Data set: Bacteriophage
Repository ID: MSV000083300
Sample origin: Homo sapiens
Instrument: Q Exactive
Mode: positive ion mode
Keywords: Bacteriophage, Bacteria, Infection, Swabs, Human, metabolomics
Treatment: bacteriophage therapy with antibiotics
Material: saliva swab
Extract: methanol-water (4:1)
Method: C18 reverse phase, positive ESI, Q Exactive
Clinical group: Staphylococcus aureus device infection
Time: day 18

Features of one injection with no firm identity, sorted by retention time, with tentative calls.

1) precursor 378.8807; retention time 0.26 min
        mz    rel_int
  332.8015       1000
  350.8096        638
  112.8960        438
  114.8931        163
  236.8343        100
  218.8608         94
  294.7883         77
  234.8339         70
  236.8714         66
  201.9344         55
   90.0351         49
Likely inorganic or metal-containing ion.

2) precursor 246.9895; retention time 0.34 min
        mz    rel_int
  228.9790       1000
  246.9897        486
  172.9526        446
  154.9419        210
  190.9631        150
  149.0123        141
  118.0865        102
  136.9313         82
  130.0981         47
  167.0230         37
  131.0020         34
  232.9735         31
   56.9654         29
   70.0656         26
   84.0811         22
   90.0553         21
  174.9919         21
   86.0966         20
Tentative composition C6H10NaO5P2+.
Fragment ions: 172.9526 C3H4NaO3P2+ loss of C3H6O2; 190.9631 C3H6NaO4P2+ loss of C3H4O; 228.9790 C6H8NaO4P2+ loss of H2O; 246.9897 C6H10NaO5P2+ (precursor)

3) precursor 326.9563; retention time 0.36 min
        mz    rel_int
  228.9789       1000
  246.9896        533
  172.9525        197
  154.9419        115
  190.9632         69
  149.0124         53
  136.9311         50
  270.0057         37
Precursor loses HPO3 to 246.9896, H3PO4 to 228.9789.

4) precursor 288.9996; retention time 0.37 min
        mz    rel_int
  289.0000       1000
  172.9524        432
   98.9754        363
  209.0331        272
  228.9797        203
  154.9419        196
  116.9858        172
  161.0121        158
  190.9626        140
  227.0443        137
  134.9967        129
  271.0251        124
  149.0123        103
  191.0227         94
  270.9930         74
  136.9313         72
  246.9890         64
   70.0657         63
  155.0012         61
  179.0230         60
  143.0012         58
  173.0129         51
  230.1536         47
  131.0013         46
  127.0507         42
Precursor loses C2H2O to 246.9890, C2H4O2 to 228.9797, HPO3 to 209.0331, H3PO4 to 191.0227. Small ions: 70.0657 C4H8N+.

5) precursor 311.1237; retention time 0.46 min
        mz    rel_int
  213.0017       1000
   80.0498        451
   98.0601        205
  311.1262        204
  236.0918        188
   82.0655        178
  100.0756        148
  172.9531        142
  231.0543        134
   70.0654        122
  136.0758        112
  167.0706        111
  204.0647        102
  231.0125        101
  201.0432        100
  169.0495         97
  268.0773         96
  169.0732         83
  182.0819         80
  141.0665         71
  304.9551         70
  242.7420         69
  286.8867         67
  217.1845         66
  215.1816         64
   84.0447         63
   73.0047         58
Tentative composition C14H19N2O6+.
Fragment ions: 70.0654 C4H8N+; 80.0498 C5H6N+; 82.0655 C5H8N+; 84.0447 C4H6NO+; 98.0601 C5H8NO+; 100.0756 C5H10NO+; 136.0758 C8H10NO+ loss of C6H9NO5; 141.0665 C6H9N2O2+ loss of C8H10O4; 167.0706 C9H11O3+ loss of C5H8N2O3; 169.0495 C8H9O4+ loss of C6H10N2O2; 182.0819 C9H12NO3+ loss of C5H7NO3; 204.0647 C11H10NO3+ loss of C3H9NO3; 236.0918 C12H14NO4+ loss of C2H5NO2; 311.1262 C14H19N2O6+ (precursor)

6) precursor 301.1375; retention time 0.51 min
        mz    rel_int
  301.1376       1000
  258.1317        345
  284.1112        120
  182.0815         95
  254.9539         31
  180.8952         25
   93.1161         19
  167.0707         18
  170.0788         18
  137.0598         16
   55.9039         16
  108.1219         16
Tentative composition C11H22N2NaO6+. Likely class: Carboxylic acids and derivatives. Another ion of the same compound would help confirm this.
Fragment ions: 137.0598 C8H9O2+ loss of C3H13N2NaO4; 167.0707 C9H11O3+ loss of C2H11N2NaO3; 170.0788 C6H13NNaO3+ loss of C5H9NO3; 182.0815 C9H12NO3+ loss of C2H10NNaO3; 258.1317 C10H21NNaO5+ loss of HNCO; 284.1112 C11H19NNaO6+ loss of NH3; 301.1376 C11H22N2NaO6+ (precursor)

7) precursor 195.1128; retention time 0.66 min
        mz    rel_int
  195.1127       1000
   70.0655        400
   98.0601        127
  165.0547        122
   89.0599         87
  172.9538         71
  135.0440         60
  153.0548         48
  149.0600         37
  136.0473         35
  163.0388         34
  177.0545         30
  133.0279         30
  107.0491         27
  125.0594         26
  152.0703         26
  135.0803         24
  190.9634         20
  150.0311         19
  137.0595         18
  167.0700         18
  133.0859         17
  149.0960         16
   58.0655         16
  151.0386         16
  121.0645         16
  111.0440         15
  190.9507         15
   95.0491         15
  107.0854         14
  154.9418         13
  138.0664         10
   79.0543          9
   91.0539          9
Ion C10H15N2O2+, likely [M+H]+ of C10H14N2O2; structure open.
Chance of each structure for C10H14N2O2 [M+H]+: 0.41 O=C1C2CCCN2C(=O)C2CCCN12; 0.06 C=CCC1NC(=O)C2CCCN2C1=O; 0.53 other
Fragment ions: 70.0655 C4H8N+ loss of C6H7NO2; 98.0601 C5H8NO+ loss of C5H7NO; 107.0491 C7H7O+ loss of C3H8N2O; 125.0594 C7H9O2+ loss of C3H6N2; 135.0440 C8H7O2+ loss of C2H8N2; 135.0803 C9H11O+ loss of CH4N2O; 137.0595 C8H9O2+ loss of C2H6N2; 149.0600 C9H9O2+ loss of CH6N2; 152.0703 C8H10NO2+ loss of C2H5N; 195.1127 C10H15N2O2+ (precursor)

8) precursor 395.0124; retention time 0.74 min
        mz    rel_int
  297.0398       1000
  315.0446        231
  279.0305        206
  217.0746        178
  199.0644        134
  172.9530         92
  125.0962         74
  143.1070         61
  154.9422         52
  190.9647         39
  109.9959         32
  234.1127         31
Small ions: 143.1070 C8H15O2+, 125.0962 C8H13O+.
